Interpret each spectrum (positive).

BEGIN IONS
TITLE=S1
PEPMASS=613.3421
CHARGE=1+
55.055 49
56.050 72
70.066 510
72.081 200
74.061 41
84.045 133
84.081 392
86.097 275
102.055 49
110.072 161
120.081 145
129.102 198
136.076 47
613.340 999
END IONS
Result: Fragments with one fitting formula: 120.081 C8H10N+, 110.072 C5H8N3+, 102.055 C4H8NO2+, 86.097 C5H12N+, 84.081 C5H10N+, 84.045 C4H6NO+, 74.061 C3H8NO+, 72.081 C4H10N+, 70.066 C4H8N+, 56.050 C3H6N+, 55.055 C4H7+. Often a marker: 120.081 (phenylalanine immonium), 110.072 (histidine immonium), 84.081 (lysine or pipecolate immonium); isomers are possible. It comes off at 2.3 min.

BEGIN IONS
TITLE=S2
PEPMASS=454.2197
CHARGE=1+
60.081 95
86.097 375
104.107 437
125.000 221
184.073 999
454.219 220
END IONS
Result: A weak lead: LPC 11:2;O2, C19H36NO9P, [M+H]+. (p = 0.74). It comes off at 2.3 min.
Peaks: 454.219 precursor | 184.073 C5H15NO4P+ | 125.000 C2H6O4P+ | 104.107 C5H14NO+ | 86.097 C5H12N+ | 60.081 C3H10N+

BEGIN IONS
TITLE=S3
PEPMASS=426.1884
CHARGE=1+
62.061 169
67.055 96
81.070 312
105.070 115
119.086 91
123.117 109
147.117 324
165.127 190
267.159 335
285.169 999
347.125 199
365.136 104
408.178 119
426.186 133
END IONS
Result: Formula candidates: C17H33NO9P+ (score 0.72, explains 100%); C22H29NNaO6+ (score 0.27, explains 100%). If right, neutral C17H32NO9P, [M+H]+. If C17H33NO9P+: fragments: 408.178 C17H31NO8P+, 365.136 C15H26O8P+, 347.125 C15H24O7P+, 285.169 C15H25O5+, 267.159 C15H23O4+, 165.127 C11H17O+, 147.117 C11H15+, 123.117 C9H15+, 119.086 C9H11+, 105.070 C8H9+, 81.070 C6H9+, 67.055 C5H7+, 62.061 C2H8NO+. It comes off at 2.4 min.

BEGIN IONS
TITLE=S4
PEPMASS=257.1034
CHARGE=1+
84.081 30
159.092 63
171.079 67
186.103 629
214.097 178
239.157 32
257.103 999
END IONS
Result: Likely Lumiflavin, Cc1cc2nc3c(O)nc(=O)nc-3n(C)c2cc1C (C13H12N4O2, [M+H]+). Likely class: Pteridines and derivatives. (p = 0.80). It comes off at 2.3 min.
Candidates for C13H12N4O2 [M+H]+, with the chance of each: Lumiflavin, Cc1cc2nc3c(O)nc(=O)nc-3n(C)c2cc1C (0.80) | none of these (0.20)
Peaks: 257.103 precursor | 214.097 C12H12N3O+ | 186.103 C11H12N3+ | 171.079 C10H9N3+• | 159.092 C10H11N2+

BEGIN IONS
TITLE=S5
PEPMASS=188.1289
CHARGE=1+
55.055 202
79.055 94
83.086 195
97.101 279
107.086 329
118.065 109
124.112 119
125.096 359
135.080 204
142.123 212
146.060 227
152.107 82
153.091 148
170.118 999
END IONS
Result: Tentatively 9-amino-9-oxononanoic acid, NC(=O)CCCCCCCC(=O)O (C9H17NO3, [M+H]+). Likely class: Fatty Acyls. (p = 0.51). It comes off at 2.3 min.
Candidates for C9H17NO3 [M+H]+, with the chance of each: 9-amino-9-oxononanoic acid, NC(=O)CCCCCCCC(=O)O (0.51) | 8-amino-7-oxononanoic acid, CC(N)C(=O)CCCCCC(=O)O (0.07) | 8-amino-2-methyl-8-oxooctanoic acid, CC(CCCCCC(N)=O)C(=O)O (0.05) | none of these (0.37)
Peaks: 170.118 C9H16NO2+ | 153.091 C9H13O2+ | 152.107 C9H14NO+ | 142.123 C8H16NO+ | 135.080 C9H11O+ | 125.096 C8H13O+ | 124.112 C8H14N+ | 118.065 C8H8N+ | 107.086 C8H11+ | 97.101 C7H13+ | 83.086 C6H11+ | 79.055 C6H7+ | 55.055 C4H7+

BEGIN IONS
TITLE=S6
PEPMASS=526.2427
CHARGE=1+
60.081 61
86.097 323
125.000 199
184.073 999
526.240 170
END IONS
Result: Fragments with one fitting formula: 86.097 C5H12N+, 60.081 C3H10N+. It comes off at 2.3 min.

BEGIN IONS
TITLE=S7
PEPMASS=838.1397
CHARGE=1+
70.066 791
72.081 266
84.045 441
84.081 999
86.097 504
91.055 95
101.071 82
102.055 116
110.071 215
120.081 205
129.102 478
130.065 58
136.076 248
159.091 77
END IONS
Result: Fragments with one fitting formula: 159.091 C10H11N2+, 130.065 C9H8N+, 120.081 C8H10N+, 110.071 C5H8N3+, 102.055 C4H8NO2+, 101.071 C4H9N2O+, 91.055 C7H7+, 86.097 C5H12N+, 84.081 C5H10N+, 84.045 C4H6NO+, 72.081 C4H10N+, 70.066 C4H8N+. Often a marker: 120.081 (phenylalanine immonium), 110.071 (histidine immonium), 86.097 (leucine or isoleucine immonium); isomers are possible. It comes off at 2.4 min.

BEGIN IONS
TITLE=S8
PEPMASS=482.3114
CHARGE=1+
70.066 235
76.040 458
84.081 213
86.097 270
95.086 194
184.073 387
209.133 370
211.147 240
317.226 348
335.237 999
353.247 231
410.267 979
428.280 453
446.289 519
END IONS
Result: Fragments with one fitting formula: 95.086 C7H11+, 86.097 C5H12N+, 84.081 C5H10N+, 76.040 C2H6NO2+, 70.066 C4H8N+. Often a marker: 84.081 (lysine or pipecolate immonium), 70.066 (proline immonium); isomers are possible. Formula candidates: C26H44NO7+ (score 0.35, explains 92%). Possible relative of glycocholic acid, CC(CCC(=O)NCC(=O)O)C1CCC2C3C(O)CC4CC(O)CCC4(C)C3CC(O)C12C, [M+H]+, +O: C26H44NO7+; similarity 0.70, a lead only. It comes off at 2.4 min.

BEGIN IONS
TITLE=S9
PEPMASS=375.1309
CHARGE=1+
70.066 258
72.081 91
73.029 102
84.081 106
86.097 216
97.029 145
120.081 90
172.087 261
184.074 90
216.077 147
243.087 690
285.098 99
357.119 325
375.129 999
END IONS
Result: C17H19N4O6+; most likely C17H18N4O6 as [M+H]+. No structure assigned. Likely class: Pteridines and derivatives. (p = 0.94). It comes off at 2.2 min.
Candidates for C17H18N4O6 [M+H]+, with the chance of each: Vitamin B2 aldehyde, Cc1cc2nc3c(=O)[nH]c(=O)nc-3n(CC(O)C(O)C(O)C=O)c2cc1C (0.30) | Cc1cc2nc3c(=O)[nH]c(=O)nc-3n(CC3OC(O)C(O)C3O)c2cc1C (0.08) | none of these (0.62)
Peaks: 375.129 precursor | 357.119 C17H17N4O5+ | 285.098 C14H13N4O3+ | 216.077 C11H10N3O2+ | 184.074 C9H12O4+• | 172.087 C10H10N3+ | 120.081 C8H10N+ | 97.029 C5H5O2+ | 86.097 C5H12N+ | 84.081 C5H10N+ | 73.029 C3H5O2+ | 72.081 C4H10N+ | 70.066 C4H8N+

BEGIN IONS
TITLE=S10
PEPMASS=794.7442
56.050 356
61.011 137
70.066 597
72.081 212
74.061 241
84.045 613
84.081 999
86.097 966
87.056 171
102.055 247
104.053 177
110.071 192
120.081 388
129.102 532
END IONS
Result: Fragments with one fitting formula: 120.081 C8H10N+, 110.071 C5H8N3+, 102.055 C4H8NO2+, 87.056 C3H7N2O+, 86.097 C5H12N+, 84.081 C5H10N+, 84.045 C4H6NO+, 74.061 C3H8NO+, 72.081 C4H10N+, 70.066 C4H8N+, 56.050 C3H6N+. Often a marker: 120.081 (phenylalanine immonium), 110.071 (histidine immonium), 86.097 (leucine or isoleucine immonium); isomers are possible. It comes off at 2.4 min.

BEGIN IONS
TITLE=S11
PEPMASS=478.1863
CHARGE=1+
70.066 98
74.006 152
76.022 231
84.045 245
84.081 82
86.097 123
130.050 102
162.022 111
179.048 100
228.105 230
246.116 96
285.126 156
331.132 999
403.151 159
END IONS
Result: Ion formula probably C19H32N3O9S+. (p = 0.69). It comes off at 2.3 min.
Candidates for C19H31N3O9S [M+H]+, with the chance of each: NC(CCC(=O)NC(CSC1CC(=O)OC1CCCCCO)C(=O)NCC(=O)O)C(=O)O (in silico) (0.07) | CCCCCC(=O)C(CC(=O)O)SCC(NC(=O)CCC(N)C(=O)O)C(=O)NCC(=O)O (in silico) (0.05) | none of these (0.88)
Peaks: 331.132 C14H23N2O5S+ | 285.126 C13H21N2O3S+ | 228.105 C11H18NO2S+ | 179.048 C5H11N2O3S+ | 162.022 C5H8NO3S+ | 130.050 C5H8NO3+ | 86.097 C5H12N+ | 84.081 C5H10N+ | 84.045 C4H6NO+ | 76.022 C2H6NS+ | 74.006 C2H4NS+ | 70.066 C4H8N+

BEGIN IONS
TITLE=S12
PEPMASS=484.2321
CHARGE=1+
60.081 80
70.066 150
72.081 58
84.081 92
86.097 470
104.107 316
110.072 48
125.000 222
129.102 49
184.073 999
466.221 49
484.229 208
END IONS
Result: A weak lead: PC 12:1;O2, C20H38NO10P, [M+H]+. (p = 0.91). It comes off at 2.3 min.
Peaks: 484.229 precursor | 466.221 C20H37NO9P+ | 184.073 C5H15NO4P+ | 125.000 C2H6O4P+ | 104.107 C5H14NO+ | 86.097 C5H12N+ | 84.081 C5H10N+ | 72.081 C4H10N+ | 70.066 C4H8N+ | 60.081 C3H10N+

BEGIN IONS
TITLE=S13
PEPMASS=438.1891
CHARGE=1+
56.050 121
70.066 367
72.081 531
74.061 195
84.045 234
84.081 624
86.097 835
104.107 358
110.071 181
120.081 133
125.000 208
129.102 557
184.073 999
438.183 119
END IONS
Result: A weak lead: LPC 10:3;O2, C18H32NO9P, [M+H]+. A better scan would help confirm this. (p = 0.53). It comes off at 2.3 min.
Peaks: 184.073 C5H15NO4P+ | 125.000 C2H6O4P+ | 120.081 C8H10N+ | 104.107 C5H14NO+ | 86.097 C5H12N+ | 84.081 C5H10N+ | 84.045 C4H6NO+ | 74.061 C3H8NO+ | 72.081 C4H10N+ | 70.066 C4H8N+ | 56.050 C3H6N+

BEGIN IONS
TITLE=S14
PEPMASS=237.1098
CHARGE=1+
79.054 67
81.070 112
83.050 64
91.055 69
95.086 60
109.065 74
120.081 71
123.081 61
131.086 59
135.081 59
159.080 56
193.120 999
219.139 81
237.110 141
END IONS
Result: C11H18NaO4+; most likely C11H18O4 as [M+Na]+. No structure assigned. This ion alone may not settle the call. (p = 0.80). It comes off at 2.4 min.
Peaks: 237.110 precursor | 193.120 C10H18NaO2+ | 135.081 C9H11O+ | 131.086 C10H11+ | 123.081 C8H11O+ | 109.065 C7H9O+ | 95.086 C7H11+ | 91.055 C7H7+ | 83.050 C5H7O+ | 81.070 C6H9+ | 79.054 C6H7+

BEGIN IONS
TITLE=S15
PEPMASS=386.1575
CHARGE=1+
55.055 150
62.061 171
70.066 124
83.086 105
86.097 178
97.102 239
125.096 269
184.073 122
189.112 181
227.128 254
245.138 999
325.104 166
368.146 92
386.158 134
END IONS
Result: Ion formula probably C14H29NO9P+. (p = 0.67). It comes off at 2.3 min.
Peaks: 386.158 precursor | 368.146 C14H27NO8P+ | 325.104 C12H22O8P+ | 245.138 C12H21O5+ | 227.128 C12H19O4+ | 189.112 C9H17O4+ | 184.073 C5H15NO4P+ | 125.096 C8H13O+ | 97.102 C7H13+ | 86.097 C5H12N+ | 83.086 C6H11+ | 70.066 C4H8N+ | 62.061 C2H8NO+ | 55.055 C4H7+

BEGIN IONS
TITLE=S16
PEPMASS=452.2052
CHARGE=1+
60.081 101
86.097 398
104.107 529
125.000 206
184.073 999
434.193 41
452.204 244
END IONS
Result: Fragments with one fitting formula: 104.107 C5H14NO+, 86.097 C5H12N+, 60.081 C3H10N+. Often a marker: 104.107 (choline); isomers are possible. Formula candidates: C19H35NO9P+ (score 0.29, explains 98%). It comes off at 2.3 min.

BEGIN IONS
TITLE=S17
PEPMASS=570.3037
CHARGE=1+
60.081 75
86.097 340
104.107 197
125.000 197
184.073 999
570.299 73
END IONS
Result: Fragments with one fitting formula: 104.107 C5H14NO+, 86.097 C5H12N+, 60.081 C3H10N+. Often a marker: 104.107 (choline); isomers are possible. It comes off at 2.4 min.

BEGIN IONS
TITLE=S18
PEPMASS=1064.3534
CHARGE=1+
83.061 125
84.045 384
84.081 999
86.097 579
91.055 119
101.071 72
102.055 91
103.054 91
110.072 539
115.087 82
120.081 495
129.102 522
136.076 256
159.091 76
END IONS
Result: Fragments with one fitting formula: 120.081 C8H10N+, 115.087 C5H11N2O+, 110.072 C5H8N3+, 103.054 C8H7+, 102.055 C4H8NO2+, 101.071 C4H9N2O+, 91.055 C7H7+, 86.097 C5H12N+, 84.081 C5H10N+, 84.045 C4H6NO+, 83.061 C4H7N2+. Often a marker: 120.081 (phenylalanine immonium), 110.072 (histidine immonium), 86.097 (leucine or isoleucine immonium); isomers are possible. It comes off at 2.4 min.

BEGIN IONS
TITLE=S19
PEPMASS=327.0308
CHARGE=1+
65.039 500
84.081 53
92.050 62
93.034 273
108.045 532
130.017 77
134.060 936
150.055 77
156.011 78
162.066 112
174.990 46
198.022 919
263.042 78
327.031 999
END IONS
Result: [M+H]+ of C12H11ClN4O3S; a weak lead is N-[4-[(4-chloropyrimidin-2-yl)sulfamoyl]phenyl]acetamide, CC(=O)Nc1ccc(S(=O)(=O)Nc2nccc(Cl)n2)cc1 or something close to it. Likely class: Benzene and substituted derivatives. (p = 0.51). It comes off at 2.4 min.
Candidates for C12H11ClN4O3S [M+H]+, with the chance of each: N-[4-[(5-chloropyrimidin-2-yl)sulfamoyl]phenyl]acetamide, CC(=O)Nc1ccc(S(=O)(=O)Nc2ncc(Cl)cn2)cc1 (0.20) | N-[4-[(6-chloropyridazin-3-yl)sulfamoyl]phenyl]acetamide, CC(=O)Nc1ccc(S(=O)(=O)Nc2ccc(Cl)nn2)cc1 (0.19) | N-[4-[(4-chloropyrimidin-2-yl)sulfamoyl]phenyl]acetamide, CC(=O)Nc1ccc(S(=O)(=O)Nc2nccc(Cl)n2)cc1 (0.16) | N-[4-[(6-chloropyrimidin-4-yl)sulfamoyl]phenyl]acetamide, CC(=O)Nc1ccc(S(=O)(=O)Nc2cc(Cl)ncn2)cc1 (0.04) | none of these (0.41)
Peaks: 327.031 precursor | 198.022 C8H8NO3S+ | 162.066 C8H8N3O+ | 156.011 C6H6NO2S+ | 150.055 C8H8NO2+ | 134.060 C8H8NO+ | 130.017 C4H5ClN3+ | 108.045 C6H6NO+ | 93.034 C6H5O+ | 92.050 C6H6N+ | 65.039 C5H5+

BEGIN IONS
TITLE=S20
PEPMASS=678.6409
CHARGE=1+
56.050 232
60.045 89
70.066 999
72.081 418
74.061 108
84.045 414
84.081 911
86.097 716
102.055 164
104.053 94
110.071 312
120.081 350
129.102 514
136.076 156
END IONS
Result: Fragments with one fitting formula: 120.081 C8H10N+, 110.071 C5H8N3+, 102.055 C4H8NO2+, 86.097 C5H12N+, 84.081 C5H10N+, 84.045 C4H6NO+, 74.061 C3H8NO+, 72.081 C4H10N+, 70.066 C4H8N+, 60.045 C2H6NO+, 56.050 C3H6N+. Often a marker: 120.081 (phenylalanine immonium), 110.071 (histidine immonium), 86.097 (leucine or isoleucine immonium); isomers are possible. Formula candidates: C43H84NO4+ (score 0.31, explains 73%). It comes off at 2.4 min.

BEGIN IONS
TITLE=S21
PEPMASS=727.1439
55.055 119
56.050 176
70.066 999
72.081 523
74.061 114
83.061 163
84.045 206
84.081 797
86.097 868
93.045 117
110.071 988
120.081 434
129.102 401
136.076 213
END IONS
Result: Fragments with one fitting formula: 120.081 C8H10N+, 110.071 C5H8N3+, 93.045 C5H5N2+, 86.097 C5H12N+, 84.081 C5H10N+, 84.045 C4H6NO+, 83.061 C4H7N2+, 74.061 C3H8NO+, 72.081 C4H10N+, 70.066 C4H8N+, 56.050 C3H6N+, 55.055 C4H7+. Often a marker: 120.081 (phenylalanine immonium), 110.071 (histidine immonium), 86.097 (leucine or isoleucine immonium); isomers are possible. It comes off at 2.4 min.

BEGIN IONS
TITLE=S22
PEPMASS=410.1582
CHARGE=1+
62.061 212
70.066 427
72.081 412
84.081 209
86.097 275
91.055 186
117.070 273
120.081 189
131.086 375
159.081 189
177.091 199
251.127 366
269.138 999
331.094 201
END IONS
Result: Fragments with one fitting formula: 131.086 C10H11+, 120.081 C8H10N+, 117.070 C9H9+, 91.055 C7H7+, 86.097 C5H12N+, 84.081 C5H10N+, 72.081 C4H10N+, 70.066 C4H8N+, 62.061 C2H8NO+. Often a marker: 120.081 (phenylalanine immonium), 91.055 (benzyl or tropylium), 84.081 (lysine or pipecolate immonium); isomers are possible. Formula candidates: C16H29NO9P+ (score 0.10, explains 96%). It comes off at 2.3 min.

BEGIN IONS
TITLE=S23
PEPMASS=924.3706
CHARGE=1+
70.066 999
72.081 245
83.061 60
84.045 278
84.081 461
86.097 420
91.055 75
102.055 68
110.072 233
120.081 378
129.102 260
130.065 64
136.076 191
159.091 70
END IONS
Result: Fragments with one fitting formula: 159.091 C10H11N2+, 130.065 C9H8N+, 120.081 C8H10N+, 110.072 C5H8N3+, 102.055 C4H8NO2+, 91.055 C7H7+, 86.097 C5H12N+, 84.081 C5H10N+, 84.045 C4H6NO+, 83.061 C4H7N2+, 72.081 C4H10N+, 70.066 C4H8N+. Often a marker: 120.081 (phenylalanine immonium), 110.072 (histidine immonium), 86.097 (leucine or isoleucine immonium); isomers are possible. It comes off at 2.4 min.

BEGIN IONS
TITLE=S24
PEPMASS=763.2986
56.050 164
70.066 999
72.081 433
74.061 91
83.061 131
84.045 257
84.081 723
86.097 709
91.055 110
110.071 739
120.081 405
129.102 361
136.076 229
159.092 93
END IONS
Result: Fragments with one fitting formula: 159.092 C10H11N2+, 120.081 C8H10N+, 110.071 C5H8N3+, 91.055 C7H7+, 86.097 C5H12N+, 84.081 C5H10N+, 84.045 C4H6NO+, 83.061 C4H7N2+, 74.061 C3H8NO+, 72.081 C4H10N+, 70.066 C4H8N+, 56.050 C3H6N+. Often a marker: 120.081 (phenylalanine immonium), 110.071 (histidine immonium), 86.097 (leucine or isoleucine immonium); isomers are possible. It comes off at 2.4 min.

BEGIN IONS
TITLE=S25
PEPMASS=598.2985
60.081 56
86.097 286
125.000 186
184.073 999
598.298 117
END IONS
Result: Fragments with one fitting formula: 86.097 C5H12N+, 60.081 C3H10N+. Formula candidates: C31H45NNaO9+ (score 0.17, explains 100%). It comes off at 2.4 min.

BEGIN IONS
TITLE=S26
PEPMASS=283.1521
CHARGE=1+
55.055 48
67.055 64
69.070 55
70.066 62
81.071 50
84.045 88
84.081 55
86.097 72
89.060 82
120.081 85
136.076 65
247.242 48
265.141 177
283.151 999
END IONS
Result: Fragments with one fitting formula: 120.081 C8H10N+, 89.060 C4H9O2+, 86.097 C5H12N+, 84.081 C5H10N+, 84.045 C4H6NO+, 81.071 C6H9+, 70.066 C4H8N+, 69.070 C5H9+, 67.055 C5H7+, 55.055 C4H7+. Often a marker: 120.081 (phenylalanine immonium), 89.060 (polyethylene glycol unit), 84.081 (lysine or pipecolate immonium); isomers are possible. It comes off at 2.3 min.

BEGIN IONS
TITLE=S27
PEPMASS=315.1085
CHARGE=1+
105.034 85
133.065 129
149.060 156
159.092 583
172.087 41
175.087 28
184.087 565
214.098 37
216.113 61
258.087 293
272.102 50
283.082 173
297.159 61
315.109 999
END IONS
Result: C15H15N4O4+; most likely C15H14N4O4 as [M+H]+. No structure assigned. A better scan would help confirm this. (p = 0.87). It comes off at 2.4 min.
Peaks: 315.109 precursor | 283.082 C14H11N4O3+ | 272.102 C14H14N3O3+ | 258.087 C13H12N3O3+ | 216.113 C12H14N3O+ | 214.098 C12H12N3O+ | 184.087 C11H10N3+ | 175.087 C10H11N2O+ | 172.087 C10H10N3+ | 159.092 C10H11N2+ | 149.060 C9H9O2+ | 133.065 C9H9O+ | 105.034 C7H5O+

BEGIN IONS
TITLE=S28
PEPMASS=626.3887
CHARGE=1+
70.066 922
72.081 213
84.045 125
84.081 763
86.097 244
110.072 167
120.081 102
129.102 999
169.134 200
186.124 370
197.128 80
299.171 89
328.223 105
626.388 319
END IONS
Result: C29H52N7O8+; most likely C29H51N7O8 as [M+H]+. No structure assigned. (p = 0.73). It comes off at 2.3 min.
Peaks: 626.388 precursor | 328.223 C16H30N3O4+ | 197.128 C10H17N2O2+ | 186.124 C8H16N3O2+ | 169.134 C9H17N2O+ | 129.102 C6H13N2O+ | 120.081 C8H10N+ | 110.072 C5H8N3+ | 86.097 C5H12N+ | 84.081 C5H10N+ | 84.045 C4H6NO+ | 72.081 C4H10N+ | 70.066 C4H8N+

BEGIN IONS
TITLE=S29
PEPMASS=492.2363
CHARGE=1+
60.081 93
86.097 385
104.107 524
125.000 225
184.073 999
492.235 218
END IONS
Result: Fragments with one fitting formula: 104.107 C5H14NO+, 86.097 C5H12N+, 60.081 C3H10N+. Often a marker: 104.107 (choline); isomers are possible. Formula candidates: C22H39NO9P+ (score 0.40, explains 100%). It comes off at 2.4 min.

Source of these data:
Sample origin: Golden Syrian hamster
Instrument: Q Exactive Plus
Preparation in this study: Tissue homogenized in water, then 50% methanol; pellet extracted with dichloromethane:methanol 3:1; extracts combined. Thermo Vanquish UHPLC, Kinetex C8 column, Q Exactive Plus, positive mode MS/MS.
Material: liver
Method: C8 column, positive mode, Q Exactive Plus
Treatment: no antibiotics
Health: uninfected
Data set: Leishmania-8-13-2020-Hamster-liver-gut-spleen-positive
